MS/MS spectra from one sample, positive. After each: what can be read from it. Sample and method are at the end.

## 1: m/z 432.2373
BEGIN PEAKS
- [387.1847,9]
- [137.0713,7]
- [121.0651,25] C8H9O+
- [105.0703,100] C8H9+
- [93.0704,4] C7H9+
END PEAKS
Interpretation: Best ion formula, uncertain: C24H34NO6+. (p = 0.85). RT = 643 s

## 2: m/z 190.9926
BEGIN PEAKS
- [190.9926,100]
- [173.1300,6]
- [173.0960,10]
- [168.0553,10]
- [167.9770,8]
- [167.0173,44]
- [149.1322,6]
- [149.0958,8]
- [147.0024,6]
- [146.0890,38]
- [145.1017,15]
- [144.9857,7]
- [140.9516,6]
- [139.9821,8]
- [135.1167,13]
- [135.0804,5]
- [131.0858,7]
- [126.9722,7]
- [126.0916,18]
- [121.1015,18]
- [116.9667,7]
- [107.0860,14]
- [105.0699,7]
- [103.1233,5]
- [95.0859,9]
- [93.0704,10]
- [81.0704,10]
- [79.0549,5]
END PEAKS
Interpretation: Precursor loses CO2 to 147.0024. No formula scored well. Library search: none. RT = 646 s

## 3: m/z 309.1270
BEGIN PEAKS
- [309.1282,85] C15H21N2O3S+ (precursor)
- [291.1953,14]
- [273.1855,4]
- [263.1213,21] C14H19N2OS+
- [177.1023,13] C10H13N2O+
- [174.0584,89] C7H12NO2S+ (*CC1NC(C(=O)O)C(C)(C)S1)
- [146.0634,11] C6H12NOS+
- [136.0759,18] C8H10NO+ (*NC(=O)Cc1ccccc1)
- [128.0530,100] C6H10NS+
- [102.0376,4] C4H8NS+
- [100.0398,23] C4H6NO2+
- [91.0547,22] C7H7+ benzyl/tropylium
- [87.0268,6] C4H7S+
- [81.0705,5] C6H9+
END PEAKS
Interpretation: [M+H]+ of C15H20N2O3S, probably benzylpenilloic acid, CC1(C)SC(CNC(=O)Cc2ccccc2)NC1C(=O)O. Likely class: Carboxylic acids and derivatives. (p = 0.77). RT = 646 s.
Possible structures for C15H20N2O3S [M+H]+ (probability): 77% benzylpenilloic acid, CC1(C)SC(CNC(=O)Cc2ccccc2)NC1C(=O)O; 23% not listed

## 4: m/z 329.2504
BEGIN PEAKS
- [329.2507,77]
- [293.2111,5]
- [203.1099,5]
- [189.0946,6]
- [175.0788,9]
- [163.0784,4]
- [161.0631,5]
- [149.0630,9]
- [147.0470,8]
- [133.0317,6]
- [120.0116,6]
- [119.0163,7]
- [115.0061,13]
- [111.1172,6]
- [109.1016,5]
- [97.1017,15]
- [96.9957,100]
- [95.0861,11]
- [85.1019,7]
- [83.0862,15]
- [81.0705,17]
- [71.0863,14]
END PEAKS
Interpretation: By mass alone: 111.1172 C8H15+, 109.1016 C8H13+, 97.1017 C7H13+, 95.0861 C7H11+, 85.1019 C6H13+, 83.0862 C6H11+, 81.0705 C6H9+. No formula scored well. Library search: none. RT = 652 s

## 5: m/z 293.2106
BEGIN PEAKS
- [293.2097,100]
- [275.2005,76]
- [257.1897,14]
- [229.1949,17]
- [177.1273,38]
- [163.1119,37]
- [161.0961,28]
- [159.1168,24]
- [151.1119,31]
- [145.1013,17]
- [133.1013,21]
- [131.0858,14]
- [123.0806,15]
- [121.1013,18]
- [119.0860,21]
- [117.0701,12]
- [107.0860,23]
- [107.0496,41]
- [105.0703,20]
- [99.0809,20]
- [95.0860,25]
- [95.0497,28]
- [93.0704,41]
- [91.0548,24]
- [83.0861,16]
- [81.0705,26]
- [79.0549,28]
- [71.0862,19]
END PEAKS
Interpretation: Precursor loses H2O to 275.2005, 2 H2O to 257.1897, CH2O2 + H2O to 229.1949. By mass alone: 163.1119 C11H15O+, 161.0961 C11H13O+, 151.1119 C10H15O+, 145.1013 C11H13+, 133.1013 C10H13+, 131.0858 C10H11+, 123.0806 C8H11O+, 121.1013 C9H13+, 119.0860 C9H11+, 117.0701 C9H9+, 107.0860 C8H11+, 107.0496 C7H7O+, 105.0703 C8H9+, 99.0809 C6H11O+, 95.0860 C7H11+, 95.0497 C6H7O+, 93.0704 C7H9+, 91.0548 C7H7+, 83.0861 C6H11+, 81.0705 C6H9+, 79.0549 C6H7+, 71.0862 C5H11+. Possible markers: 91.0548 (benzyl or tropylium). No formula scored well. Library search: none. RT = 656 s

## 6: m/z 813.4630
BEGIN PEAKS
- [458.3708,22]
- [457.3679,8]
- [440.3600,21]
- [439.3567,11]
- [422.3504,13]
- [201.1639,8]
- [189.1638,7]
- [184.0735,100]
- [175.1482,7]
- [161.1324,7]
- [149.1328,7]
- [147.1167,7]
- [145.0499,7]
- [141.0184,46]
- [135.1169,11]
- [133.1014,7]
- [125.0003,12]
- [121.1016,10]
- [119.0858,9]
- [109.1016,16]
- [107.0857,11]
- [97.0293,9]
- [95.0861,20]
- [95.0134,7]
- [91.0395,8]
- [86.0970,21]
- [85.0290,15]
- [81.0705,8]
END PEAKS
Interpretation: By mass alone: 149.1328 C11H17+, 145.0499 C6H9O4+, 135.1169 C10H15+, 133.1014 C10H13+, 121.1016 C9H13+, 119.0858 C9H11+, 109.1016 C8H13+, 107.0857 C8H11+, 95.0861 C7H11+, 95.0134 C5H3O2+, 91.0395 C3H7O3+, 86.0970 C5H12N+, 85.0290 C4H5O2+, 81.0705 C6H9+. No formula scored well. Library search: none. RT = 656 s

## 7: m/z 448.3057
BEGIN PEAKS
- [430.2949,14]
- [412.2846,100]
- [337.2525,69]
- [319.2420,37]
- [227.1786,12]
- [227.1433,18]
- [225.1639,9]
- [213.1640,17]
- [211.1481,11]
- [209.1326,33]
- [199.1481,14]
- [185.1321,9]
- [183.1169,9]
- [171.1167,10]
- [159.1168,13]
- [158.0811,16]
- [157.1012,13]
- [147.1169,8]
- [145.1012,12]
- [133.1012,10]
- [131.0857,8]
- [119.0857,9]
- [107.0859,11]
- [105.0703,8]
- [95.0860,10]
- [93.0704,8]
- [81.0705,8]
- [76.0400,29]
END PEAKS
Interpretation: [M+H-H2O]+ of C26H43NO6; best candidate, uncertain: glycocholic acid, CC(CCC(=O)NCC(=O)O)C1CCC2C3C(O)CC4CC(O)CCC4(C)C3CC(O)C12C. RT = 661 s

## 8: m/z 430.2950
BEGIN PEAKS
- [430.2951,14] C26H40NO4+ (precursor)
- [412.2847,100]
- [337.2524,73]
- [319.2420,40]
- [227.1789,12]
- [227.1433,20] C16H19O+
- [225.1638,8] C17H21+
- [213.1638,18] C16H21+
- [211.1483,12] C16H19+
- [209.1326,35] C16H17+
- [199.1481,18] C15H19+
- [185.1322,10] C14H17+
- [183.1171,8] C14H15+
- [171.1168,10] C13H15+
- [159.1169,14] C12H15+
- [158.0813,19] C7H12NO3+
- [157.1013,13] C12H13+
- [147.1169,8] C11H15+
- [145.1013,11] C11H13+
- [133.1012,10] C10H13+
- [131.0857,9] C10H11+
- [119.0857,10] C9H11+
- [107.0859,12] C8H11+
- [105.0703,10] C8H9+
- [95.0860,11] C7H11+
- [93.0705,8] C7H9+
- [81.0705,10] C6H9+
- [76.0400,31] C2H6NO2+
END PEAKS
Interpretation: Composition C26H40NO4+; not identified further. Likely class: Steroids and steroid derivatives. (p = 1.00). RT = 662 s

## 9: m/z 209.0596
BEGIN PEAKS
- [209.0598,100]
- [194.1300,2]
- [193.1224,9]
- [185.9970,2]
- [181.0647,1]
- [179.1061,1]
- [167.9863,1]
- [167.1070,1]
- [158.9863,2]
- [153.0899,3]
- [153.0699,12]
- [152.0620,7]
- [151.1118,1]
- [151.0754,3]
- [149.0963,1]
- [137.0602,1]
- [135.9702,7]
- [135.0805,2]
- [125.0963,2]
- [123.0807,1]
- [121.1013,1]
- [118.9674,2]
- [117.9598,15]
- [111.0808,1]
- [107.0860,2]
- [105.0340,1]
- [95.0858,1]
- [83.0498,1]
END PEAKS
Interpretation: Best ion formula, uncertain: C14H9O2+. RT = 662 s

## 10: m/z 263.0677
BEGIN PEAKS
- [263.0696,100] C12H16KO4+ (precursor)
- [245.2257,6]
- [235.0871,11]
- [222.1554,6]
- [217.0753,8]
- [161.1343,6]
- [149.1324,6]
- [147.1177,7]
- [128.0538,19]
- [126.8894,5]
- [121.1015,12] C9H13+
- [109.1019,12] C8H13+
- [107.0859,10] C8H11+
- [105.0705,7] C8H9+
- [95.0862,13] C7H11+
- [93.0705,7] C7H9+
- [91.0549,9] C7H7+
- [81.0707,16] C6H9+
- [79.0553,7] C6H7+
END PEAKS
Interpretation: Best ion formula, uncertain: C12H16KO4+. This ion alone may not settle the call. (p = 0.55). RT = 662 s

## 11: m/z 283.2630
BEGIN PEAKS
- [283.2630,100] C18H35O2+ (precursor)
- [265.2529,11] C18H33O+
- [265.2170,9]
- [265.1786,9]
- [247.2424,14] C18H31+
- [247.1693,9]
- [209.0789,14]
- [208.8842,7]
- [169.9898,8]
- [149.1326,11] C11H17+
- [135.1166,18] C10H15+
- [131.9745,13]
- [123.1172,14] C9H15+
- [121.1014,26] C9H13+
- [113.9640,14]
- [109.1016,34] C8H13+
- [107.0860,19] C8H11+
- [97.1015,15] C7H13+
- [97.0653,16] C6H9O+
- [95.0861,66] C7H11+
- [93.0703,19] C7H9+
- [91.0550,9] C7H7+
- [85.1018,12] C6H13+
- [83.0861,27] C6H11+
- [81.0705,45] C6H9+
- [79.0550,10] C6H7+
- [71.0864,10] C5H11+
- [71.0498,13] C4H7O+
END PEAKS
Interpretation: C18H35O2+; most likely C18H34O2 as [M+H]+. No structure assigned. (p = 0.82). RT = 663 s

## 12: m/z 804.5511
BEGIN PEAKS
- [804.5520,37] C44H80NNaO8P+ (precursor)
- [745.4773,41]
- [621.4849,65]
- [599.5001,8]
- [184.0736,18]
- [146.9818,100] C2H5NaO4P+
- [109.1016,9] C8H13+
- [107.0857,5] C8H11+
- [95.0860,23] C7H11+
- [93.0702,10] C7H9+
- [91.0549,7] C7H7+
- [86.0970,66] C5H12N+
- [81.0705,22] C6H9+
- [79.0549,7] C6H7+
- [71.0737,8]
END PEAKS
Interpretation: A weak lead: PC 36:4, C44H80NO8P, [M+Na]+. (p = 0.59). RT = 665 s

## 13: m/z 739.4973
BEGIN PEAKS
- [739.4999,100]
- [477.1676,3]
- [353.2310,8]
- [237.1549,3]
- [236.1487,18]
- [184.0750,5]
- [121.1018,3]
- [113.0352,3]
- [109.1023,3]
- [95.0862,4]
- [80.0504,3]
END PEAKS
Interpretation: By mass alone: 121.1018 C9H13+, 113.0352 C4H5N2O2+, 95.0862 C7H11+. No formula scored well. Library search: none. RT = 667 s

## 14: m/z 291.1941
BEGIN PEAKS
- [275.2004,100]
- [235.1692,26] C15H23O2+
- [235.0947,41]
- [177.1277,22] C12H17O+
- [165.1278,22] C11H17O+
- [153.0520,20]
- [151.1119,31] C10H15O+
- [149.0963,21] C10H13O+
- [145.1017,28] C11H13+
- [137.0961,36] C9H13O+
- [133.1012,20] C10H13+
- [131.0856,21] C10H11+
- [125.0963,23] C8H13O+
- [123.0807,57] C8H11O+
- [121.1017,33] C9H13+
- [119.0861,31] C9H11+
- [109.1016,27] C8H13+
- [109.0652,27] C7H9O+
- [107.0858,38] C8H11+
- [107.0495,67] C7H7O+
- [105.0705,30] C8H9+
- [95.0859,52] C7H11+
- [95.0495,66] C6H7O+
- [93.0705,37] C7H9+
- [91.0546,32] C7H7+
- [83.0862,21] C6H11+
- [81.0705,69] C6H9+
- [79.0548,39] C6H7+
END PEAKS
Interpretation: Best ion formula, uncertain: C18H27O3+. This scan alone may not settle the call. (p = 0.62). RT = 668 s

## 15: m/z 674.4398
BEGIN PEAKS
- [184.0735,100] C5H15NO4P+
- [125.0001,11] C2H6O4P+
- [86.0971,21] C5H12N+
END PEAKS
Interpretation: Best ion formula, uncertain: C35H65NO9P+. Likely class: Glycerophospholipids. (p = 0.90). RT = 675 s

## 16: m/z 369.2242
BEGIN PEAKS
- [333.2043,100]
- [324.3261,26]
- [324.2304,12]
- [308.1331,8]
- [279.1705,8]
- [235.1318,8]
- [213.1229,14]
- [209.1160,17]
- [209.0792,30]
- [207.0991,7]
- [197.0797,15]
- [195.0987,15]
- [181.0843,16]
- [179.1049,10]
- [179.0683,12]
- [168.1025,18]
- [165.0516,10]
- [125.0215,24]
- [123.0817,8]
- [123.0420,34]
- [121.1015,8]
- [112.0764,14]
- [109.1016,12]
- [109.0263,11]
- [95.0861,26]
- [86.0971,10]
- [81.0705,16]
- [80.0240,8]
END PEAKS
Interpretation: Precursor loses 2 H2O to 333.2043. By mass alone: 168.1025 C9H14NO2+, 121.1015 C9H13+, 112.0764 C6H10NO+, 109.1016 C8H13+, 95.0861 C7H11+, 86.0971 C5H12N+, 81.0705 C6H9+. No formula scored well. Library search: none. RT = 676 s

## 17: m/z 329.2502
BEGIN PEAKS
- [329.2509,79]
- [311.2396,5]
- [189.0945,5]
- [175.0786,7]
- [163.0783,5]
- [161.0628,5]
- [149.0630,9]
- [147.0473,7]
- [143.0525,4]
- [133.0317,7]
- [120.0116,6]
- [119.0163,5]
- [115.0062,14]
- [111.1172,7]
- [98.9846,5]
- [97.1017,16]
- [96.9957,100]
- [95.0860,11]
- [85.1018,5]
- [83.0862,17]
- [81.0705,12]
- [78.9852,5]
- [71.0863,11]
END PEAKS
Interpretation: By mass alone: 111.1172 C8H15+, 97.1017 C7H13+, 95.0860 C7H11+, 85.1018 C6H13+, 83.0862 C6H11+, 81.0705 C6H9+, 71.0863 C5H11+. No formula scored well. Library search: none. RT = 677 s

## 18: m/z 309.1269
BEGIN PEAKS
- [309.1272,83] C15H21N2O3S+ (precursor)
- [291.1954,9]
- [263.1218,18] C14H19N2OS+
- [177.1024,11] C10H13N2O+
- [174.0585,96] C7H12NO2S+ (*CC1NC(C(=O)O)C(C)(C)S1)
- [146.0634,10] C6H12NOS+
- [136.0759,18] C8H10NO+ (*NC(=O)Cc1ccccc1)
- [128.0531,100] C6H10NS+
- [102.0377,6] C4H8NS+
- [100.0398,23] C4H6NO2+
- [91.0547,20] C7H7+ benzyl/tropylium
- [87.0268,7] C4H7S+
END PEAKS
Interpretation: [M+H]+ of C15H20N2O3S, probably benzylpenilloic acid, CC1(C)SC(CNC(=O)Cc2ccccc2)NC1C(=O)O. Likely class: Carboxylic acids and derivatives. (p = 0.77). RT = 678 s.
Possible structures for C15H20N2O3S [M+H]+ (probability): 77% benzylpenilloic acid, CC1(C)SC(CNC(=O)Cc2ccccc2)NC1C(=O)O; 23% not listed

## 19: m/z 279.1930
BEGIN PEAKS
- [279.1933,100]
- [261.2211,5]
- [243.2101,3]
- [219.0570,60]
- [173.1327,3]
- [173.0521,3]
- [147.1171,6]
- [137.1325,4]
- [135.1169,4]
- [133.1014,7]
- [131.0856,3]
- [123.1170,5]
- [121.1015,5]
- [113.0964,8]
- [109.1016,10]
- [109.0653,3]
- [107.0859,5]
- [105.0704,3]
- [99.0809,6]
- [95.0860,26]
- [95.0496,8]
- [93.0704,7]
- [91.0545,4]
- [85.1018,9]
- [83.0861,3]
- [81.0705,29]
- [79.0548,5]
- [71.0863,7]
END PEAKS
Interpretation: By mass alone: 137.1325 C10H17+, 123.1170 C9H15+, 113.0964 C7H13O+, 109.1016 C8H13+, 99.0809 C6H11O+, 95.0860 C7H11+, 85.1018 C6H13+, 83.0861 C6H11+, 81.0705 C6H9+, 79.0548 C6H7+. No formula scored well. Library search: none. RT = 680 s

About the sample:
Source given for the study: Streptomyces
Acquired on: Q Exactive
Project: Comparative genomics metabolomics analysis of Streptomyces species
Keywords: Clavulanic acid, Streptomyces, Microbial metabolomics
